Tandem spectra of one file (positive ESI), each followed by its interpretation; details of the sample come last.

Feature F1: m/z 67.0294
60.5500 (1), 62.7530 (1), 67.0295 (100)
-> Tentative composition C3H3N2+. May be an in-source fragment. Eluted at 7.1 min.

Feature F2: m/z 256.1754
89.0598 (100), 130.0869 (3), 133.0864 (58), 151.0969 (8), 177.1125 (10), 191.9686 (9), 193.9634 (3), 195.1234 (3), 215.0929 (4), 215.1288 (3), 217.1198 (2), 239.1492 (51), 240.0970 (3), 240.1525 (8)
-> [M+NH4]+ of C10H22O6, probably pentaethylene glycol, OCCOCCOCCOCCOCCO. Class: Organooxygen compounds. Estimated probability 0.89. Eluted at 7.1 min.
Peaks:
89.0598 C4H9O2+
133.0864 C6H13O3+
151.0969 C6H15O4+
177.1125 C8H17O4+ (loss of C2H9NO2)
239.1492 C10H23O6+ (loss of NH3)
Candidates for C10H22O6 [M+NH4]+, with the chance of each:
pentaethylene glycol, OCCOCCOCCOCCOCCO: 0.89
other: 0.11

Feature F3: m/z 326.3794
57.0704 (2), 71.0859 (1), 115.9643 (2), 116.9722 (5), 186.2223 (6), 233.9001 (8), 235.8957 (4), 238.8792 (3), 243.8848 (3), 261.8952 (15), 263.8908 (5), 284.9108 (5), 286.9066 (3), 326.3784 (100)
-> Composition C22H48N+; not identified further. A better scan would help confirm this. Eluted at 7.2 min.

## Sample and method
Species: Mus musculus
MS platform: Q-Exactive
Preparation in this study: Fecal pellets extracted in 50:50 methanol-water, dried, resuspended; Vanquish UPLC with C18 Kinetex column, Q Exactive, water/acetonitrile with 0.1% formic acid.
Material: feces
Data set: assorted dataset
Tags: hypoxia atherosclerosis sleep apnea
